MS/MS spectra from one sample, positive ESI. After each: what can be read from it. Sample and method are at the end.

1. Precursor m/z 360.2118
strong (>30%): 72.081 [C4H10N+] 86.097 [C5H12N+] 87.044 [C4H7O2+] 118.086 [C5H12NO2+] 197.129 [C10H17N2O2+] 215.139 [C10H19N2O3+]
medium (5-30%): 70.065 [C4H8N+] 84.044 [C4H6NO+] 84.081 [C5H10N+] 102.055 [C4H8NO2+] 110.071 [C5H8N3+] 116.071 [C5H10NO2+] 129.066 [C5H9N2O2+] 129.103 [C6H13N2O+] 131.071 [C6H11O3+] 135.117 [C10H15+] 182.118 [C10H16NO2+] 193.050 [C10H9O4+] 216.142 220.170 [C14H22NO+] 225.124 [C11H17N2O3+] 243.134 [C11H19N2O4+]
-> Tentatively Glu-Ile-Val, CCC(C)C(NC(=O)C(N)CCC(=O)O)C(=O)NC(C(=O)O)C(C)C or a related isomer (C16H29N3O6, [M+H]+). Class: Polypeptides. Estimated probability 0.51. RT 2.0 min.
Candidates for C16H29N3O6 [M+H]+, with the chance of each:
  Glu-Ile-Val, CCC(C)C(NC(=O)C(N)CCC(=O)O)C(=O)NC(C(=O)O)C(C)C (34%)
  Glu-Leu-Val, CC(C)CC(NC(=O)C(N)CCC(=O)O)C(=O)NC(C(=O)O)C(C)C (9%)
  something else (57%)

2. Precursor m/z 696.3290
strong (>30%): 143.071 [C7H11O3+]
medium (5-30%): 85.028 [C4H5O2+] 97.028 [C5H5O2+] 101.060 [C5H9O2+] 144.074 161.081 [C7H13O4+] 185.081 [C9H13O4+]
weak (<5%): 57.034 59.050 81.034 87.044 119.070 127.039 [C6H7O3+] 139.076 167.070 203.092 243.123 261.133
-> Tentative composition C27H54NO19+. Estimated probability 0.67. RT 2.0 min.

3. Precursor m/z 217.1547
strong (>30%): 72.081 [C4H10N+] 86.097 [C5H12N+] 144.081 146.118 [C7H16NO2+ (C3H5NO lost)] 183.102 200.129 [C10H18NO3+ (NH3 lost)]
medium (5-30%): 93.070 [C7H9+] 99.044 [C5H7O2+] 111.081 [C7H11O+] 123.081 [C8H11O+ (C2H10N2O2 lost)] 137.096 [C9H13O+ (CH8N2O2 lost)] 139.076 [C8H11O2+ (C2H10N2O lost)] 141.091 [C8H13O2+ (C2H8N2O lost)] 145.084 147.121 155.107 [C9H15O2+ (CH6N2O lost)] 157.134 [C8H17N2O+ (C2H4O2 lost)] 160.076 165.091 182.118 [C10H16NO2+ (H2O + NH3 lost)] 199.097 217.155 [C10H21N2O3+ (precursor)]
-> C10H21N2O3+; most likely C10H20N2O3 as [M+H]+. No structure assigned. Class: Carboxylic acids and derivatives. Estimated probability 0.82. RT 2.0 min.

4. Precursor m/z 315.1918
strong (>30%): 86.096 [C5H12N+] 87.044 [C4H7O2+] 116.071 [C5H10NO2+] 173.129 [C8H17N2O2+] 315.191 [C15H27N2O5+ (precursor)]
medium (5-30%): 60.045 [C2H6NO+] 70.065 [C4H8N+] 72.081 [C4H10N+] 84.081 [C5H10N+] 89.060 [C4H9O2+] 103.039 [C4H7O3+] 129.103 [C6H13N2O+] 131.070 [C6H11O3+] 133.086 [C6H13O3+] 149.060 [C9H9O2+] 175.097 [C8H15O4+] 192.079 199.181 [C11H23N2O+] 201.124 [C9H17N2O3+] 227.176 [C12H23N2O2+ (C3H4O3 lost)] 281.102 299.103
-> Tentative composition C15H27N2O5+. Estimated probability 0.84. RT 2.1 min.

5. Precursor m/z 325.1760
strong (>30%): 207.113 [C11H15N2O2+] 325.176 [C16H25N2O5+ (precursor)]
medium (5-30%): 55.055 [C4H7+] 84.081 [C5H10N+] 101.060 [C5H9O2+] 130.087 [C6H12NO2+] 208.117 225.123 [C11H17N2O3+] 280.166
weak (<5%): 70.065 [C4H8N+] 82.065 83.049 [C5H7O+] 86.097 [C5H12N+] 107.060 [C6H7N2+] 110.071 126.055 [C6H8NO2+] 189.103 [C11H13N2O+] 192.102 [C11H14NO2+] 210.113 [C11H16NO3+] 255.134 [C12H19N2O4+ (C4H6O lost)] 265.155 281.168
-> Tentative composition C16H25N2O5+. This ion alone may not settle the call. Estimated probability 0.82. RT 2.1 min.

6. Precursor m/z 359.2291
strong (>30%): 72.081 [C4H10N+] 86.097 [C5H12N+] 87.044 [C4H7O2+] 132.102 [C6H14NO2+] 182.129 [C9H16N3O+] 183.113 [C9H15N2O2+] 200.140 [C9H18N3O2+] 341.219 [C16H29N4O4+ (H2O lost)]
medium (5-30%): 70.065 [C4H8N+] 83.060 [C4H7N2+] 84.044 [C4H6NO+] 101.071 [C4H9N2O+] 116.071 [C5H10NO2+] 131.071 [C6H11O3+] 138.092 [C8H12NO+] 155.118 [C8H15N2O+] 201.124 [C9H17N2O3+] 210.124 [C10H16N3O2+] 211.108 [C10H15N2O3+] 215.139 [C10H19N2O3+] 228.134 [C10H18N3O3+] 342.222
-> Tentatively Gln-Val-Leu, CC(C)CC(NC(=O)C(NC(=O)C(N)CCC(N)=O)C(C)C)C(=O)O or a related isomer (C16H30N4O5, [M+H]+). Estimated probability 0.52. RT 2.1 min.
Candidates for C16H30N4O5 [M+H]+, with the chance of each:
  Gln-Val-Leu, CC(C)CC(NC(=O)C(NC(=O)C(N)CCC(N)=O)C(C)C)C(=O)O (33%)
  Gln-Val-Ile, CCC(C)C(NC(=O)C(NC(=O)C(N)CCC(N)=O)C(C)C)C(=O)O (12%)
  something else (55%)

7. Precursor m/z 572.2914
strong (>30%): 86.096 [C5H12N+] 116.071 [C5H10NO2+] 143.071 [C7H11O3+] 230.139 [C11H20NO4+] 258.134 [C12H20NO5+] 276.144 [C12H22NO6+]
medium (5-30%): 70.065 [C4H8N+] 72.081 [C4H10N+] 84.081 [C5H10N+] 85.029 [C4H5O2+] 88.039 [C3H6NO2+] 101.060 [C5H9O2+] 127.039 [C6H7O3+] 132.102 [C6H14NO2+] 161.081 [C7H13O4+] 185.081 [C9H13O4+] 185.165 210.113 [C11H16NO3+] 212.128 [C11H18NO3+] 213.160 248.149 [C11H22NO5+] 277.148
-> Tentative composition C24H46NO14+. Estimated probability 0.75. RT 2.1 min.

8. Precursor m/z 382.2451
strong (>30%): 110.071 [C5H8N3+] 223.155 [C11H19N4O+] 251.150 [C12H19N4O2+]
medium (5-30%): 70.065 [C4H8N+] 72.081 [C4H10N+] 84.081 [C5H10N+] 86.096 [C5H12N+] 111.075 136.076 [C8H10NO+] 138.067 [C6H8N3O+] 178.134 [C10H16N3+] 224.159 234.123 [C12H16N3O2+] 252.154 382.245 [C18H32N5O4+ (precursor)]
weak (<5%): 116.071 120.081 129.102 206.129 245.186 [C12H25N2O3+] 269.161 346.222
-> Tentatively CCC(C)C(NC(=O)C(NC(=O)C(N)Cc1cnc[nH]1)C(C)CC)C(=O)O or a related isomer (C18H31N5O4, [M+H]+). Class: Polypeptides. Estimated probability 0.52. RT 2.1 min.
Candidates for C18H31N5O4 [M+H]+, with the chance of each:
  CC(C)CC(NC(=O)C(CC(C)C)NC(=O)C(N)Cc1cnc[nH]1)C(=O)O (16%)
  CCC(C)C(NC(=O)C(CC(C)C)NC(=O)C(N)Cc1cnc[nH]1)C(=O)O (8%)
  CCC(C)C(NC(=O)C(NC(=O)C(N)Cc1cnc[nH]1)C(C)CC)C(=O)O (8%)
  CCC(C)C(NC(=O)C(N)Cc1cnc[nH]1)C(=O)NC(CC(C)C)C(=O)O (6%)
  something else (62%)

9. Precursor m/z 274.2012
strong (>30%): 86.096 [C5H12N+] 101.060 [C5H9O2+] 114.055 [C5H8NO2+] 128.071 [C6H10NO2+] 144.081 [C10H10N+] 156.066 172.043 174.076 [C7H12NO4+] 188.071
medium (5-30%): 70.065 [C4H8N+] 84.081 [C5H10N+] 95.049 [C6H7O+] 99.044 [C5H7O2+] 116.071 [C5H10NO2+] 153.091 217.097 223.133 229.064 241.107 241.144 256.165 274.201 [C14H28NO4+ (precursor)]
-> C14H28NO4+; most likely C14H27NO4 as [M+H]+. No structure assigned. Estimated probability 0.70. RT 2.1 min.

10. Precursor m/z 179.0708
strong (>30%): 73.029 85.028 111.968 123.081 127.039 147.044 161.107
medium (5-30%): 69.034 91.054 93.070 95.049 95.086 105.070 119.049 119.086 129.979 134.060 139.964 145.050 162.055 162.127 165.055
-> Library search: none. No confident formula. Neutral losses: CH4O to 147.044, C2H4O2 to 119.049, C2H2O3 to 105.070, C3H2O3 to 93.070. Fragments with one fitting formula: 127.039 C6H7O3+, 123.081 C8H11O+, 119.086 C9H11+, 105.070 C8H9+, 95.049 C6H7O+, 93.070 C7H9+, 91.054 C7H7+, 85.028 C4H5O2+, 73.029 C3H5O2+, 69.034 C4H5O+. RT 2.1 min.

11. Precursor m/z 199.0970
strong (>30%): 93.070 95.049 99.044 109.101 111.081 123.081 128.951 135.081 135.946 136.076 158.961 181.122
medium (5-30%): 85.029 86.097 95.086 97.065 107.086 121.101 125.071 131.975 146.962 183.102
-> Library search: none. No confident formula. Neutral losses: CH2O2 + H2O to 135.081. Fragments with one fitting formula: 136.076 C8H10NO+, 135.081 C9H11O+, 125.071 C6H9N2O+, 123.081 C8H11O+, 121.101 C9H13+, 111.081 C7H11O+, 109.101 C8H13+, 107.086 C8H11+, 99.044 C5H7O2+, 97.065 C6H9O+, 95.086 C7H11+, 95.049 C6H7O+, 93.070 C7H9+, 85.029 C4H5O2+. RT 2.1 min.

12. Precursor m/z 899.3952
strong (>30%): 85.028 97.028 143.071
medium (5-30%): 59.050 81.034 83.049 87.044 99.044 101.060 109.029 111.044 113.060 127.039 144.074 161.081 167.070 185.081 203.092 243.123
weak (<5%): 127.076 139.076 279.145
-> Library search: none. No confident formula. Fragments with one fitting formula: 167.070 C9H11O3+, 161.081 C7H13O4+, 143.071 C7H11O3+, 127.039 C6H7O3+, 113.060 C6H9O2+, 111.044 C6H7O2+, 109.029 C6H5O2+, 101.060 C5H9O2+, 99.044 C5H7O2+, 97.028 C5H5O2+, 87.044 C4H7O2+, 85.028 C4H5O2+, 83.049 C5H7O+, 81.034 C5H5O+, 59.050 C3H7O+. RT 2.1 min.

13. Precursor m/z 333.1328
strong (>30%): 137.060 [C8H9O2+] 167.070 [C9H11O3+] 173.129
medium (5-30%): 72.081 130.065 138.063 168.074 188.071 201.124
weak (<5%): 70.065 74.060 84.045 86.097 101.071 128.107 129.102 132.081 149.060 174.132 205.097 270.124 316.129
-> Tentative composition C18H21O6+. This scan alone may not settle the call. Estimated probability 0.89. RT 2.1 min.

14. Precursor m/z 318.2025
strong (>30%): 159.113 [C7H15N2O2+] 173.129 [C8H17N2O2+]
medium (5-30%): 60.045 [C2H6NO+] 72.081 [C4H10N+] 86.096 [C5H12N+] 87.055 [C3H7N2O+] 114.092 [C6H12NO+] 132.102 [C6H14NO2+] 143.118 [C7H15N2O+] 160.116 187.108 [C8H15N2O3+] 201.124 [C9H17N2O3+]
weak (<5%): 150.059 174.132
-> Tentatively Ser-Val-Leu, CC(C)CC(NC(=O)C(NC(=O)C(N)CO)C(C)C)C(=O)O or a related isomer (C14H27N3O5, [M+H]+). Class: Carboxylic acids and derivatives. Estimated probability 0.52. RT 2.1 min.
Candidates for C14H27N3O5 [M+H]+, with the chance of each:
  Ser-Val-Ile, CCC(C)C(NC(=O)C(NC(=O)C(N)CO)C(C)C)C(=O)O (20%)
  Ser-Val-Leu, CC(C)CC(NC(=O)C(NC(=O)C(N)CO)C(C)C)C(=O)O (15%)
  Ser-Leu-Val, CC(C)CC(NC(=O)C(N)CO)C(=O)NC(C(=O)O)C(C)C (7%)
  something else (58%)

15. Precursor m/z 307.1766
strong (>30%): 70.065 [C4H8N+] 86.097 [C5H12N+] 112.087 [C5H10N3+] 138.092 [C8H12NO+] 223.144 [C12H19N2O2+ (C3H4N2O lost)]
medium (5-30%): 72.081 [C4H10N+] 84.081 [C5H10N+] 86.060 [C4H8NO+] 93.070 [C7H9+] 95.086 [C7H11+] 98.060 [C5H8NO+] 116.071 [C5H10NO2+] 120.081 [C8H10N+] 130.087 [C6H12NO2+] 136.121 157.076 [C10H9N2+] 221.173 290.187 307.180 [C15H23N4O3+ (precursor)]
weak (<5%): 87.044 [C4H7O2+] 109.065 [C7H9O+] 129.103
-> Tentative composition C15H23N4O3+. Estimated probability 0.59. RT 2.2 min.

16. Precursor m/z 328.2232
strong (>30%): 72.081 [C4H10N+] 86.096 [C5H12N+] 116.071 [C5H10NO2+] 120.081 [C8H10N+] 185.165 [C10H21N2O+]
medium (5-30%): 70.065 [C4H8N+] 103.039 [C4H7O3+] 186.169 213.160 [C11H21N2O2+]
weak (<5%): 59.050 84.081 87.044 87.100 89.060 103.075 117.074 136.076 182.081 187.144 [C9H19N2O2+] 214.163 229.154 265.128
-> Tentatively Leu-Val-Pro, CC(C)CC(N)C(=O)NC(C(=O)N1CCCC1C(=O)O)C(C)C or a related isomer (C16H29N3O4, [M+H]+). Class: Carboxylic acids and derivatives. Estimated probability 0.52. RT 2.2 min.
Candidates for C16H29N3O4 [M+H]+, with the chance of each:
  Ile-Val-Pro, CCC(C)C(N)C(=O)NC(C(=O)N1CCCC1C(=O)O)C(C)C (10%)
  Val-Ile-Pro, CCC(C)C(NC(=O)C(N)C(C)C)C(=O)N1CCCC1C(=O)O (8%)
  Leu-Val-Pro, CC(C)CC(N)C(=O)NC(C(=O)N1CCCC1C(=O)O)C(C)C (6%)
  Val-Leu-Pro, CC(C)CC(NC(=O)C(N)C(C)C)C(=O)N1CCCC1C(=O)O (4%)
  something else (72%)

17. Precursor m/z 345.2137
strong (>30%): 72.081 [C4H10N+] 86.097 [C5H12N+] 186.124 [C8H16N3O2+] 187.108 [C8H15N2O3+] 200.140 [C9H18N3O2+] 201.124 [C9H17N2O3+]
medium (5-30%): 70.065 [C4H8N+] 84.081 [C5H10N+] 89.060 [C4H9O2+] 116.071 [C5H10NO2+] 127.087 [C6H11N2O+] 132.102 [C6H14NO2+] 141.103 [C7H13N2O+] 142.086 [C7H12NO2+] 143.118 [C7H15N2O+] 155.118 [C8H15N2O+] 169.097 [C8H13N2O2+] 171.113 [C8H15N2O2+] 183.113 [C9H15N2O2+] 214.119 [C9H16N3O3+] 215.103 [C9H15N2O4+] 228.134 [C10H18N3O3+]
-> C15H29N4O5+; most likely C15H28N4O5 as [M+H]+. No structure assigned. Estimated probability 0.93. RT 2.2 min.
Candidates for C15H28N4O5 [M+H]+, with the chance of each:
  Val-Asn-Ile, CCC(C)C(NC(=O)C(CC(N)=O)NC(=O)C(N)C(C)C)C(=O)O (19%)
  Val-Asn-Leu, CC(C)CC(NC(=O)C(CC(N)=O)NC(=O)C(N)C(C)C)C(=O)O (5%)
  something else (76%)

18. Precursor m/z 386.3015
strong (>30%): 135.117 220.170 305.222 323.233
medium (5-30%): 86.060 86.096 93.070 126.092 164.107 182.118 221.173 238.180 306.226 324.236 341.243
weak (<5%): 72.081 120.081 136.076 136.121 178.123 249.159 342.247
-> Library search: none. Candidate ion formulas, none certain: C20H40N3O4+ 0.13. Neutral losses: C2H7N to 341.243. Fragments with one fitting formula: 164.107 C10H14NO+, 135.117 C10H15+, 126.092 C7H12NO+, 93.070 C7H9+, 86.096 C5H12N+, 86.060 C4H8NO+. RT 2.2 min.

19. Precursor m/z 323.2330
strong (>30%): 84.081 [C5H10N+] 86.096 [C5H12N+] 135.117 [C10H15+] 220.170 [C14H22NO+] 225.121
medium (5-30%): 70.065 [C4H8N+] 72.081 [C4H10N+] 86.060 [C4H8NO+] 93.070 [C7H9+] 116.071 [C5H10NO2+] 120.081 [C8H10N+] 129.102 [C6H13N2O+] 130.087 [C6H12NO2+] 140.069 164.107 [C10H14NO+] 178.123 [C11H16NO+] 181.097 [C9H13N2O2+] 182.118 [C10H16NO2+] 211.106 221.173 305.222 [C18H29N2O2+ (H2O lost)] 323.233 [C18H31N2O3+ (precursor)]
-> C18H31N2O3+; most likely C18H30N2O3 as [M+H]+. No structure assigned. Estimated probability 0.80. RT 2.2 min.

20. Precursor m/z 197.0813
strong (>30%): 125.060 [C7H9O2+ (C3H4O2 lost)] 151.039 [C8H7O3+ (C2H6O lost)] 179.070 [C10H11O3+ (H2O lost)]
medium (5-30%): 73.029 [C3H5O2+] 152.042 197.081 [C10H13O4+ (precursor)]
weak (<5%): 55.018 110.036 126.063 149.060 151.075 [C9H11O2+ (CH2O2 lost)] 180.074
-> Tentatively beta-Hydroxypropiovanillone, COc1cc(C(=O)CCO)ccc1O (C10H12O4, [M+H]+). Class: Organooxygen compounds. Estimated probability 0.57. RT 2.2 min.
Candidates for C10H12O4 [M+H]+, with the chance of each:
  beta-Hydroxypropiovanillone, COc1cc(C(=O)CCO)ccc1O (57%)
  3-hydroxy-1-(3-hydroxy-4-methoxyphenyl)propan-1-one, COc1ccc(C(=O)CCO)cc1O (3%)
  something else (40%)

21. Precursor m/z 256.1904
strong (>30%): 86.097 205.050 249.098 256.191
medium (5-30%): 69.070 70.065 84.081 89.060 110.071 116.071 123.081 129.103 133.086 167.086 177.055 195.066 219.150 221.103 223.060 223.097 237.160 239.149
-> Tentative composition C14H26NO3+. RT 2.2 min.

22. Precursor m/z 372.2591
strong (>30%): 89.060 [C4H9O2+] 133.086 [C6H13O3+] 327.201 [C14H31O8+ (C2H7N lost)]
medium (5-30%): 177.112 [C8H17O4+] 328.205 372.259 [C16H38NO8+ (precursor)]
weak (<5%): 72.081 86.097 90.063 116.071 129.103 134.089 178.116 221.138 239.149 [C10H23O6+] 283.175
-> C16H38NO8+; most likely C16H34O8 as [M+NH4]+. No structure assigned. Class: Organooxygen compounds. Estimated probability 0.87. RT 2.2 min.
Candidates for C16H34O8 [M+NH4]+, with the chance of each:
  CCOCCOCCOCCOCCOCCOCCOCCO (30%)
  CCC(O)COCCOCCOCCOCCOCCOCCO (5%)
  something else (65%)

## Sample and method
Organism: Homo sapiens
MS platform: Q Exactive
Study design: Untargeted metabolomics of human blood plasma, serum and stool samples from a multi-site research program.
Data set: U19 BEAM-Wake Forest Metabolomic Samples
Keywords: Serum, Plasma, Fecal
